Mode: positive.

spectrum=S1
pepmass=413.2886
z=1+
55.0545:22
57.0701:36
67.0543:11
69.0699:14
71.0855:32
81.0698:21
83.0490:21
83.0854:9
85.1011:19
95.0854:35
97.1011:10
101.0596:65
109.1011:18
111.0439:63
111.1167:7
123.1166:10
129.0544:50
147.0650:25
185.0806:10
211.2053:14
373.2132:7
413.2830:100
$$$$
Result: Tentative formulas, best first: C23H41O6+ (score 0.69, explains 100%). Top candidate: [M+H]+ of C23H40O6. Assuming C23H41O6+: fragments: 211.2053 C14H27O+, 185.0806 C9H13O4+, 147.0650 C6H11O4+, 129.0544 C6H9O3+, 123.1166 C9H15+, 111.1167 C8H15+, 111.0439 C6H7O2+, 109.1011 C8H13+, 101.0596 C5H9O2+, 97.1011 C7H13+, 95.0854 C7H11+, 85.1011 C6H13+, 83.0854 C6H11+, 83.0490 C5H7O+, 81.0698 C6H9+, 71.0855 C5H11+, 69.0699 C5H9+, 67.0543 C5H7+, 57.0701 C4H9+, 55.0545 C4H7+. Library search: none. Elutes at 451 s.

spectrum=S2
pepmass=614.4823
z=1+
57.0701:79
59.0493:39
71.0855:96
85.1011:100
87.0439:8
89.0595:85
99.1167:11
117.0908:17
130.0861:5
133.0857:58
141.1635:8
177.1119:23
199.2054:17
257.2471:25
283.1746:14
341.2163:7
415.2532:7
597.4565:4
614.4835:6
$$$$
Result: [M+NH4]+ of C31H64O10; a weak lead is CCCCCCCCCCOCC(C)OCC(C)OCC(C)OCCOCCOCCOCCOCCOCCO or something close to it. (p = 0.60). Elutes at 452 s.
Annotated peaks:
57.0701: C4H9+
59.0493: C3H7O+
71.0855: C5H11+
85.1011: C6H13+
87.0439: C4H7O2+
89.0595: C4H9O2+
99.1167: C7H15+
117.0908: C6H13O2+
133.0857: C6H13O3+
141.1635: C10H21+
177.1119: C8H17O4+
199.2054: C13H27O+
257.2471: C16H33O2+
283.1746: C12H27O7+
341.2163: C15H33O8+
415.2532: C18H39O10+ (loss of C13H29N)
597.4565: C31H65O10+ (loss of NH3)
614.4835: C31H68NO10+ (precursor)
Candidates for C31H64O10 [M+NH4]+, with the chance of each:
0.60 CCCCCCCCCCOCC(C)OCC(C)OCC(C)OCCOCCOCCOCCOCCOCCO
0.06 CCCCCCCCCCCCCOCCOCCOCCOCCOCCOCCOCCOCCOCCO
0.34 none of these

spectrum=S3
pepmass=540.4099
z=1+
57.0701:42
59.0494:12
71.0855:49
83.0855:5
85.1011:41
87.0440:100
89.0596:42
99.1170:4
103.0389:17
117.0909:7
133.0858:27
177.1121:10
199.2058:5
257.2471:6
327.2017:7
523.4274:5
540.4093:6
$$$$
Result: [M+NH4]+ of C27H54O9; a weak lead is CCCCCCCCCCCCCOCCOCCOCCOCCOCCOCCOCC(=O)O or something close to it. (p = 0.64). Elutes at 454 s.
Annotated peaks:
57.0701: C4H9+
59.0494: C3H7O+
71.0855: C5H11+
83.0855: C6H11+
85.1011: C6H13+
87.0440: C4H7O2+
89.0596: C4H9O2+
99.1170: C7H15+
103.0389: C4H7O3+
117.0909: C6H13O2+
133.0858: C6H13O3+
177.1121: C8H17O4+
199.2058: C13H27O+
257.2471: C16H33O2+
327.2017: C14H31O8+
540.4093: C27H58NO9+ (precursor)
Candidates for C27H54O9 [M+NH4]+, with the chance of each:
0.64 CCCCCCCCCCCCCOCCOCCOCCOCCOCCOCCOCC(=O)O
0.36 none of these

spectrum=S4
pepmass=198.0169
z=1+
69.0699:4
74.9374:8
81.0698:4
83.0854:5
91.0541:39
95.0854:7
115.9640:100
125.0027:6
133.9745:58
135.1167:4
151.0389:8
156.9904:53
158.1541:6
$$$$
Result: No confident formula. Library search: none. Elutes at 456 s.

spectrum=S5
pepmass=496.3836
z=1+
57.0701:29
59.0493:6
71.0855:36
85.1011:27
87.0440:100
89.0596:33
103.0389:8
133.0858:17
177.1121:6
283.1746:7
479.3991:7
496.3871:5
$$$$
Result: [M+NH4]+ of C25H50O8; a weak lead is CCCCCCCCCCCCCOCCOCCOCCOCCOCCOCC(=O)O or something close to it. (p = 0.55). Elutes at 456 s.
Annotated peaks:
57.0701: C4H9+
59.0493: C3H7O+
71.0855: C5H11+
85.1011: C6H13+
87.0440: C4H7O2+
89.0596: C4H9O2+
103.0389: C4H7O3+
133.0858: C6H13O3+
177.1121: C8H17O4+
283.1746: C12H27O7+
496.3871: C25H54NO8+ (precursor)
Candidates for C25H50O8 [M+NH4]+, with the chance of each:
0.55 CCCCCCCCCCCCCOCCOCCOCCOCCOCCOCC(=O)O
0.45 none of these

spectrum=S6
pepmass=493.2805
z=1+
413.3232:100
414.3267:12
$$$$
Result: [M+Na]+ of C22H46O8S; probably CCCCCCCCCCCCCCOCCOCCOCCOCCOS(=O)(=O)O or a near isomer. (p = 0.72). Elutes at 457 s.
Annotated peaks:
413.3232: C22H46NaO5+ (loss of SO3)
Candidates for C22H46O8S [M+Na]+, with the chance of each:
0.72 CCCCCCCCCCCCCCOCCOCCOCCOCCOS(=O)(=O)O
0.28 none of these

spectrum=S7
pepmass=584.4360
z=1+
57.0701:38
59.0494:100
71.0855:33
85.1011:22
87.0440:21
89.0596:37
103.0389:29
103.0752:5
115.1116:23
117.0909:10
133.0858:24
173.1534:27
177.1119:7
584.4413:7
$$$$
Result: Ion formula probably C29H62NO10+. (p = 0.63). Elutes at 457 s.
Annotated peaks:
57.0701: C4H9+
59.0494: C3H7O+
71.0855: C5H11+
85.1011: C6H13+
87.0440: C4H7O2+
89.0596: C4H9O2+
103.0389: C4H7O3+
103.0752: C5H11O2+
115.1116: C7H15O+
117.0909: C6H13O2+
133.0858: C6H13O3+
173.1534: C10H21O2+
177.1119: C8H17O4+
584.4413: C29H62NO10+ (precursor)

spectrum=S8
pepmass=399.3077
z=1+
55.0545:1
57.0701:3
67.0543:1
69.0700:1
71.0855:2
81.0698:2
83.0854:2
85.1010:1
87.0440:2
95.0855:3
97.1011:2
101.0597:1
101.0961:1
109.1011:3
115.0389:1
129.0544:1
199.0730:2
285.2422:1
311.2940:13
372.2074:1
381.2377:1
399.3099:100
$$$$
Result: Ion formula probably C21H44NaO5+. This scan alone may not settle the call. (p = 0.71). Elutes at 458 s.
Annotated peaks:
55.0545: C4H7+
57.0701: C4H9+
67.0543: C5H7+
69.0700: C5H9+
71.0855: C5H11+
81.0698: C6H9+
83.0854: C6H11+
85.1010: C6H13+
87.0440: C4H7O2+
95.0855: C7H11+
97.1011: C7H13+
101.0597: C5H9O2+
101.0961: C6H13O+
109.1011: C8H13+
115.0389: C5H7O3+
129.0544: C6H9O3+
285.2422: C17H33O3+ (loss of C4H11NaO2)
311.2940: C20H39O2+ (loss of CH5NaO3)
399.3099: C21H44NaO5+ (precursor)

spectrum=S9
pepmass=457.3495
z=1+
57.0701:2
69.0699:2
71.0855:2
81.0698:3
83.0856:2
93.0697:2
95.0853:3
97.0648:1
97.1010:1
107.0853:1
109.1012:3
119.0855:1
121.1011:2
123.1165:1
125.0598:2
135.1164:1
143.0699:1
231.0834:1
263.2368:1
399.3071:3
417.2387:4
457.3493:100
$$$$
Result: Likely formula C24H50O6 ([M+Na]+, ion C24H50NaO6+). Another ion of the same compound would help confirm this. (p = 0.80). Elutes at 458 s.
Annotated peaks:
57.0701: C4H9+
69.0699: C5H9+
71.0855: C5H11+
81.0698: C6H9+
83.0856: C6H11+
93.0697: C7H9+
95.0853: C7H11+
97.0648: C6H9O+
97.1010: C7H13+
107.0853: C8H11+
109.1012: C8H13+
119.0855: C9H11+
121.1011: C9H13+
123.1165: C9H15+
125.0598: C7H9O2+
135.1164: C10H15+
143.0699: C7H11O3+
231.0834: C8H16NaO6+
399.3071: C21H44NaO5+ (loss of C3H6O)
457.3493: C24H50NaO6+ (precursor)

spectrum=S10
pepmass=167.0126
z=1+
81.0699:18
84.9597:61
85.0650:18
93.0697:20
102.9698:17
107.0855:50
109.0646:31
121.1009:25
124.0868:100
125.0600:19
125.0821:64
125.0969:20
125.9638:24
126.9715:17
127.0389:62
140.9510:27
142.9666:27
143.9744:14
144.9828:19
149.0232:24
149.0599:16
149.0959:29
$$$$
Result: Reads as inorganic or metal-containing ion. This scan alone may not settle the call. (p = 0.78). Elutes at 459 s.

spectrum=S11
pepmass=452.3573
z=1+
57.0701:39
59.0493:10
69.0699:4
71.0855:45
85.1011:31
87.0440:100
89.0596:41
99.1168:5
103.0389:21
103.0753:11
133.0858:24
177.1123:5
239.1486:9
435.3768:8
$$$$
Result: Ion formula probably C23H50NO7+. (p = 0.59). Elutes at 460 s.
Annotated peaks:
57.0701: C4H9+
59.0493: C3H7O+
69.0699: C5H9+
71.0855: C5H11+
85.1011: C6H13+
87.0440: C4H7O2+
89.0596: C4H9O2+
99.1168: C7H15+
103.0389: C4H7O3+
103.0753: C5H11O2+
133.0858: C6H13O3+
177.1123: C8H17O4+
239.1486: C10H23O6+
Candidates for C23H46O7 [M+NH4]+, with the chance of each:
0.10 CCCCCCCCCCCCCOC(=O)COCCOCCOCCOCCO
0.06 CCCCCCCCCCCCCOCCOCCOCCOCCOCC(=O)O
0.04 C=CCCCCCCCCCOCCOCCOCCOCCOCCOCCO
0.80 none of these

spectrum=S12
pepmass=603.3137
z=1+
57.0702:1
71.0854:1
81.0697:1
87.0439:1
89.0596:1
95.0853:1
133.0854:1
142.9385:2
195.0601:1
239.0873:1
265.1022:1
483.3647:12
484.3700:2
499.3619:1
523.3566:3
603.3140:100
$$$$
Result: Mass differences fit SO3 to 523.3566. Low-mass fragments fit 133.0854 C6H13O3+, 95.0853 C7H11+, 89.0596 C4H9O2+, 71.0854 C5H11+, 57.0702 C4H9+. No confident formula. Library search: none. Elutes at 460 s.

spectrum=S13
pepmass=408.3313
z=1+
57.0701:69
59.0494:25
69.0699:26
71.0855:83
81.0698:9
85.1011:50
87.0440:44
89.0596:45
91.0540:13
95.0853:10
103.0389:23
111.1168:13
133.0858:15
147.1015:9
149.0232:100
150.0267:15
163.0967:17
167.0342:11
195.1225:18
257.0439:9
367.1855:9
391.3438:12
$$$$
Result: Likely formula C21H42O6 ([M+NH4]+, ion C21H46NO6+). This scan alone may not settle the call. (p = 0.92). Elutes at 461 s.
Annotated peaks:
57.0701: C4H9+
59.0494: C3H7O+
69.0699: C5H9+
71.0855: C5H11+
81.0698: C6H9+
85.1011: C6H13+
87.0440: C4H7O2+
91.0540: C7H7+
95.0853: C7H11+
103.0389: C4H7O3+
111.1168: C8H15+
147.1015: C7H15O3+
163.0967: C7H15O4+
195.1225: C8H19O5+
Candidates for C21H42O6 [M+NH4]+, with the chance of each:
0.30 2-[2-[2-(2-tridecoxyethoxy)ethoxy]ethoxy]acetic acid, CCCCCCCCCCCCCOCCOCCOCCOCC(=O)O
0.70 none of these

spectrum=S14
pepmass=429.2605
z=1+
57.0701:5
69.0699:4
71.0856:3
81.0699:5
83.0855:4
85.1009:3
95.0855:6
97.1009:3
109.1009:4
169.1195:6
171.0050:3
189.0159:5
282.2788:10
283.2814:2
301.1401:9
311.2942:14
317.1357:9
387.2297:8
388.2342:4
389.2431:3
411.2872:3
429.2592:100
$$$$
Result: Low-mass fragments fit 109.1009 C8H13+, 97.1009 C7H13+, 95.0855 C7H11+, 85.1009 C6H13+, 83.0855 C6H11+, 81.0699 C6H9+, 71.0856 C5H11+, 69.0699 C5H9+, 57.0701 C4H9+. No confident formula. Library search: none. Elutes at 461 s.

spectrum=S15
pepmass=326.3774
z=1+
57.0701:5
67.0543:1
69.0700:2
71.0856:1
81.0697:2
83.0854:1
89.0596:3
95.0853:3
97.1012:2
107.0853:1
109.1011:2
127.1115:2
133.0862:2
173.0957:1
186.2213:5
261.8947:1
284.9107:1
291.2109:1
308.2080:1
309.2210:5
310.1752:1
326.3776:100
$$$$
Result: Ion formula probably C22H48N+. Elutes at 461 s.

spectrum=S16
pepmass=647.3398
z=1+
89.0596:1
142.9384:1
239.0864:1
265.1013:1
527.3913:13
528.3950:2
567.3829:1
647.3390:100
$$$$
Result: Mass differences fit SO3 to 567.3829. Low-mass fragments fit 89.0596 C4H9O2+. No confident formula. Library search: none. Elutes at 462 s.

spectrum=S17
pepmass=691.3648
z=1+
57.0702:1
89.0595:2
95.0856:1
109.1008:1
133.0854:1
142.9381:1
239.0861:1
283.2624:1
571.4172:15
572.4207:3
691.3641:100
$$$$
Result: Low-mass fragments fit 95.0856 C7H11+, 89.0595 C4H9O2+. No confident formula. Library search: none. Elutes at 462 s.

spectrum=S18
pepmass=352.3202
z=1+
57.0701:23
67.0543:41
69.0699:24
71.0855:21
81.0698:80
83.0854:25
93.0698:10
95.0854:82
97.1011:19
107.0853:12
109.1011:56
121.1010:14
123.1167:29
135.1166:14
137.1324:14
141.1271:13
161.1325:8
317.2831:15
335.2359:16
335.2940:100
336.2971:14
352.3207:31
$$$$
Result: Tentatively the lipid FA 22:3 (C22H38O2, [M+NH4]+). (p = 0.54). Elutes at 462 s.
Annotated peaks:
57.0701: C4H9+
67.0543: C5H7+
69.0699: C5H9+
71.0855: C5H11+
81.0698: C6H9+
83.0854: C6H11+
93.0698: C7H9+
95.0854: C7H11+
97.1011: C7H13+
107.0853: C8H11+
109.1011: C8H13+
121.1010: C9H13+
123.1167: C9H15+
135.1166: C10H15+
137.1324: C10H17+
141.1271: C9H17O+
161.1325: C12H17+ (loss of C10H25NO2)
317.2831: C22H37O+ (loss of H2O + NH3)
335.2940: C22H39O2+ (loss of NH3)
352.3207: C22H42NO2+ (precursor)

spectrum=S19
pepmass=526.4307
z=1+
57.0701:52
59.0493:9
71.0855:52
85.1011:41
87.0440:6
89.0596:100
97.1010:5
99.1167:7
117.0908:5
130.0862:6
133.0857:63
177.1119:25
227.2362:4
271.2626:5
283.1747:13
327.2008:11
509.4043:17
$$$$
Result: [M+NH4]+ of C27H56O8; a weak lead is CCCCCCCCCCCCCOCCOCCOCCOCCOCCOCCOCCO or something close to it. (p = 0.67). Elutes at 463 s.
Annotated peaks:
57.0701: C4H9+
59.0493: C3H7O+
71.0855: C5H11+
85.1011: C6H13+
87.0440: C4H7O2+
97.1010: C7H13+
99.1167: C7H15+
117.0908: C6H13O2+
227.2362: C15H31O+
271.2626: C17H35O2+
283.1747: C12H27O7+
327.2008: C14H31O8+ (loss of C13H29N)
509.4043: C27H57O8+ (loss of NH3)
Candidates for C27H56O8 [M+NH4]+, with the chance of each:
0.67 CCCCCCCCCCCCCOCCOCCOCCOCCOCCOCCOCCO
0.04 CC(C)CCCCCCCCCCOCCOCCOCCOCCOCCOCCOCCO
0.29 none of these

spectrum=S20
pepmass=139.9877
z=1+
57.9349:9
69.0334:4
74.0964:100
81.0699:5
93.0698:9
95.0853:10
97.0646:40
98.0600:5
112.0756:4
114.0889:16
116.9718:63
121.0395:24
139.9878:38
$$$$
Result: Reads as inorganic or metal-containing ion. This scan alone may not settle the call. (p = 0.78). Elutes at 463 s.

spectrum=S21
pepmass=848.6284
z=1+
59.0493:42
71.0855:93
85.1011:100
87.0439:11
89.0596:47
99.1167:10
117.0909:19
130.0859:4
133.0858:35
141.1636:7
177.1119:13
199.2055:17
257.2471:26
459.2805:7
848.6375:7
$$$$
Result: Ion formula probably C42H90NO15+. (p = 0.69). Elutes at 464 s.
Annotated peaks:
59.0493: C3H7O+
71.0855: C5H11+
85.1011: C6H13+
87.0439: C4H7O2+
89.0596: C4H9O2+
99.1167: C7H15+
117.0909: C6H13O2+
133.0858: C6H13O3+
141.1636: C10H21+
177.1119: C8H17O4+
199.2055: C13H27O+
257.2471: C16H33O2+
459.2805: C20H43O11+
848.6375: C42H90NO15+ (precursor)
Candidates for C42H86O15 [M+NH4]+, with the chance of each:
0.21 CCCCCCCCCCOCC(C)OCC(C)OCC(C)OCC(C)OCCOCCOCCOCCOCCOCCOCCOCCOCCOCCO (in silico)
0.79 none of these

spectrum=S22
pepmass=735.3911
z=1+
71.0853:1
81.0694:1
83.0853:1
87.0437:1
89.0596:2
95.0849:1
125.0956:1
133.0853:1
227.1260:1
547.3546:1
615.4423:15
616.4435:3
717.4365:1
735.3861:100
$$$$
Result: Low-mass fragments fit 133.0853 C6H13O3+, 125.0956 C8H13O+, 95.0849 C7H11+, 89.0596 C4H9O2+, 87.0437 C4H7O2+, 83.0853 C6H11+, 81.0694 C6H9+, 71.0853 C5H11+. No confident formula. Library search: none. Elutes at 466 s.

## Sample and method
Source given for the study: built environment
Acquired on: Q Exactive
Extract: 50% ethanol
Method: C18 positive ESI Q Exactive Plus
Surface location: water_fountain
Material: metal surface swab
Setting: office building
Dataset: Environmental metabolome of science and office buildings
Tags: built environment
